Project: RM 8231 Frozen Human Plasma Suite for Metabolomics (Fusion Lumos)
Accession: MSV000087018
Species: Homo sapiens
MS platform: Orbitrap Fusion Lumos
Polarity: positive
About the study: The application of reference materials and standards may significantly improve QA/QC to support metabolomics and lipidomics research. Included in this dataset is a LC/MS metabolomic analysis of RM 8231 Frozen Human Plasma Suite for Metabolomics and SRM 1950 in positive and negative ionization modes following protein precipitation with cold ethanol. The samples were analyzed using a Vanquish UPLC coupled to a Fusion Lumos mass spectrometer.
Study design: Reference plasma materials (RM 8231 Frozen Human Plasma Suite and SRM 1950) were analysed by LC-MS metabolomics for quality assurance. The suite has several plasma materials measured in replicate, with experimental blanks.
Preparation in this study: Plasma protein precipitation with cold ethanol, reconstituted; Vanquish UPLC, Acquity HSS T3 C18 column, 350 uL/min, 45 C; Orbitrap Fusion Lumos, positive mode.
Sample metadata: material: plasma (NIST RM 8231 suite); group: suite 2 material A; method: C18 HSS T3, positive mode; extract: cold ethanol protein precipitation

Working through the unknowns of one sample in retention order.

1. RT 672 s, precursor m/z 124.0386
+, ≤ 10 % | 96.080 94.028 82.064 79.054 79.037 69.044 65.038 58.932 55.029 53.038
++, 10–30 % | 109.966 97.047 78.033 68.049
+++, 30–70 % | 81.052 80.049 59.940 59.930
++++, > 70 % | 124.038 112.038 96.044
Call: Mass differences fit CO to 96.044, CO2 to 80.049, CH2O2 to 78.033. Main product ions: 96.044 C5H6NO+, 80.049 C5H6N+, 78.033 C5H4N+, 68.049 C4H6N+. C6H6NO2+; most likely C6H5NO2 as [M+H]+. No structure assigned. Confidence 0.72.
Candidates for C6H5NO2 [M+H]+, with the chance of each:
- nicotinic acid, O=C(O)c1cccnc1: 0.22
- 5-hydroxypyridine-2-carbaldehyde, O=Cc1ccc(O)cn1: 0.11
- other: 0.67

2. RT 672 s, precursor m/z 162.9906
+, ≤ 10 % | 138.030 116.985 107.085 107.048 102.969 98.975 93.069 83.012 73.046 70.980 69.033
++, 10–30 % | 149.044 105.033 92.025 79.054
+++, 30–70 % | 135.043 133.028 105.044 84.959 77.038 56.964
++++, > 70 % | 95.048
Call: Probably not a sample metabolite as such: calcium adduct ion, CaC3H7O5+. Confidence 0.51.

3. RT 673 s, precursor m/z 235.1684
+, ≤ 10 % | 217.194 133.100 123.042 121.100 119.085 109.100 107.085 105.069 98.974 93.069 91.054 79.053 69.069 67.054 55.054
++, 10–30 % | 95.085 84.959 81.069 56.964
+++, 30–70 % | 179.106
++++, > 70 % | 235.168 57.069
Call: Mass differences fit C4H8 to 179.106. Assigned ions: 179.106 C11H15O2+, 95.085 C7H11+, 81.069 C6H9+, 57.069 C4H9+. [M+H]+ of C15H22O2; a weak lead is 3,5-Ditert-butyl-4-hydroxybenzaldehyde, CC(C)(C)c1cc(C=O)cc(C(C)(C)C)c1O or something close to it. Confidence 0.54.
Candidates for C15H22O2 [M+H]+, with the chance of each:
- 3,5-Ditert-butyl-4-hydroxybenzaldehyde, CC(C)(C)c1cc(C=O)cc(C(C)(C)C)c1O: 0.36
- 3,5-Di-tert-butylsalicylaldehyde, CC(C)(C)c1cc(C=O)c(O)c(C(C)(C)C)c1: 0.12
- other: 0.52

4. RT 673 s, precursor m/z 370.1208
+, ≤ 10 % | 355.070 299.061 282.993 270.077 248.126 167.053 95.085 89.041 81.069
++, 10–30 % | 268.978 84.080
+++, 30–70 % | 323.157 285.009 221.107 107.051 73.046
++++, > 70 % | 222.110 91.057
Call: Ion formula probably C19H20N3O3S+. This scan alone may not settle the call. Some main peaks are unassigned, so the spectrum may be mixed.

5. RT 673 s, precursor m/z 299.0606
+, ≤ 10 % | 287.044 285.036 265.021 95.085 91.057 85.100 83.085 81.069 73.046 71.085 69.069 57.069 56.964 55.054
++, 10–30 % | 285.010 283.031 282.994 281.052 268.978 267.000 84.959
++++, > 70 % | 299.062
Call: Fragments with one fitting formula: 95.085 C7H11+, 81.069 C6H9+, 69.069 C5H9+, 57.069 C4H9+, 55.054 C4H7+. No confident formula. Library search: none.

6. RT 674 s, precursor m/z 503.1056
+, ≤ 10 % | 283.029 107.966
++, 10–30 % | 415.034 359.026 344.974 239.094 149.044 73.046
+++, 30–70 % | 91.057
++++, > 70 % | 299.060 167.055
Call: Likely siloxane background ion. Confidence 0.95.

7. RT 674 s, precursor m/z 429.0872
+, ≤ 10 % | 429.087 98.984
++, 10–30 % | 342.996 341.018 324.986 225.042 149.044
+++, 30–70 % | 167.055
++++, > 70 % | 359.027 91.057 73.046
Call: Likely siloxane background ion. Confidence 0.95.

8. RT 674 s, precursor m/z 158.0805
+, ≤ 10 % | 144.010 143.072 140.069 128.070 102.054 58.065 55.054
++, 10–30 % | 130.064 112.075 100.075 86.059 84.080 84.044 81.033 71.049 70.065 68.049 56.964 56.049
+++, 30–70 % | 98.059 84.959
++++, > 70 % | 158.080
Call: Mass differences fit CH2O to 128.070, CH2O2 to 112.075, C2H4O2 to 98.059, C2H2O3 to 84.080. C7H12NO3+; most likely C7H11NO3 as [M+H]+. No structure assigned. Confidence 0.72.
